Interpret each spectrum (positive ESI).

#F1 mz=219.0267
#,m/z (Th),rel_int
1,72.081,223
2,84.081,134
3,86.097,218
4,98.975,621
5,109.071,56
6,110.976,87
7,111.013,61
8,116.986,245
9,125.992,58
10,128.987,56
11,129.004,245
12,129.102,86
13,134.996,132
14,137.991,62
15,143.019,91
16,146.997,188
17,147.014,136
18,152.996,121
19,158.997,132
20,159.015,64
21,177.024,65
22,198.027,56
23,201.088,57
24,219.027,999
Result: No annotation. Retention 0.2 min.

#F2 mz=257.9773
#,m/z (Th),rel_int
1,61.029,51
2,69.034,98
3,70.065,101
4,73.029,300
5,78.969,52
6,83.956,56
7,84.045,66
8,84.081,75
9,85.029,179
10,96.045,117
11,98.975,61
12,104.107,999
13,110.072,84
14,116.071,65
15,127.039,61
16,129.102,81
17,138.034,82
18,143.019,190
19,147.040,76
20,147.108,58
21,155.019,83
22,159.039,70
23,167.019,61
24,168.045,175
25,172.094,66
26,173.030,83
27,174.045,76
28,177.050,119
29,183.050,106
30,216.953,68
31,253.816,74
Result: Likely inorganic or metal-containing ion. A better scan would help confirm this. Retention 0.2 min.

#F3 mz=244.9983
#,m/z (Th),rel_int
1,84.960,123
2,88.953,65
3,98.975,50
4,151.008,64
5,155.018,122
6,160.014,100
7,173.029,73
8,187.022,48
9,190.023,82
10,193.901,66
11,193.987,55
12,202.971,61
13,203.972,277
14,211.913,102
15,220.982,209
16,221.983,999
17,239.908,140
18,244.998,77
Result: Likely inorganic or metal-containing ion. Retention 0.2 min.

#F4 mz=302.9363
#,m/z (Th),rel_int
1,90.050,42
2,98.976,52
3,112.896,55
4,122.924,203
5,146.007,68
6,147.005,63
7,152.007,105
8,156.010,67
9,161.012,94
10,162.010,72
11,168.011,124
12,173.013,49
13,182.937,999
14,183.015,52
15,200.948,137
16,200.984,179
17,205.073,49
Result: Likely inorganic or metal-containing ion. Retention 0.2 min.

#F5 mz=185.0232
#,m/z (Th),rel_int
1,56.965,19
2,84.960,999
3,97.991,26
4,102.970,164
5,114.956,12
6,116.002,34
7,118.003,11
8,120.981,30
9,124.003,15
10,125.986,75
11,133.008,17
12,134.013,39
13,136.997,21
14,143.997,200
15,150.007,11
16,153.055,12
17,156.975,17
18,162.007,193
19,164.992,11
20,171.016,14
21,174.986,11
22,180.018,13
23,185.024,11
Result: Probably not a sample metabolite as such: calcium adduct ion, CaC5H9N2O3+. Retention 0.2 min.

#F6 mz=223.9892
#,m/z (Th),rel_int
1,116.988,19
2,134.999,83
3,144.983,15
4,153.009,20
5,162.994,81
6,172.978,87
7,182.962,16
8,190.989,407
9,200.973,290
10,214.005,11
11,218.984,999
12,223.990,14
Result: Likely metal adduct ion. Retention 0.2 min.

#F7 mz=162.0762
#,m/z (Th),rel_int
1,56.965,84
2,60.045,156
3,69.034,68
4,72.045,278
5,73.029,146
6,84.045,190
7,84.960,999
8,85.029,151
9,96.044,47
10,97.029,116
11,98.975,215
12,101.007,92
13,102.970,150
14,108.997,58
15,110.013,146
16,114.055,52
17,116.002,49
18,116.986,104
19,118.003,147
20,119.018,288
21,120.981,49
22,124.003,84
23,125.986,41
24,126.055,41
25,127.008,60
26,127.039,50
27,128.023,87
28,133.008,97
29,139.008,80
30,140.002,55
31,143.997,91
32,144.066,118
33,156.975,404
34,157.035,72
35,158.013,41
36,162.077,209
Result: Composition C6H12NO4+; not identified further. Much of the strong signal is not assigned to this ion. Retention 0.2 min.

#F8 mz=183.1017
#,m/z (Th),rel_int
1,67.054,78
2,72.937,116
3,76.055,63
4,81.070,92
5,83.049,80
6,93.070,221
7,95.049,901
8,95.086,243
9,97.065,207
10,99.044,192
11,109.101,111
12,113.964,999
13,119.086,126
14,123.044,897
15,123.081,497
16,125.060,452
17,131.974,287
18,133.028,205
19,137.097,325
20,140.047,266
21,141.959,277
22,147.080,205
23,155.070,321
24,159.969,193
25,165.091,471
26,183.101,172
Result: Ion C10H15O3+, likely [M+H]+ of C10H14O3; structure open. Retention 0.0 min.
Peak formulas, by exact mass: 67.054 C5H7+ | 81.070 C6H9+ | 83.049 C5H7O+ | 93.070 C7H9+ | 95.049 C6H7O+ | 95.086 C7H11+ | 97.065 C6H9O+ | 99.044 C5H7O2+ | 109.101 C8H13+ | 119.086 C9H11+ | 123.044 C7H7O2+ | 123.081 C8H11O+ | 125.060 C7H9O2+ | 137.097 C9H13O+ | 140.047 C7H8O3+• | 147.080 C10H11O+ | 155.070 C8H11O3+ | 165.091 C10H13O2+ | 183.101 precursor

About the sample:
Sample origin: Homo sapiens
Instrument: Q Exactive
Material: skin swab
Title: Pharm vs Control Skin study
Tags: Skin, Metabolomics, Drugs
Repository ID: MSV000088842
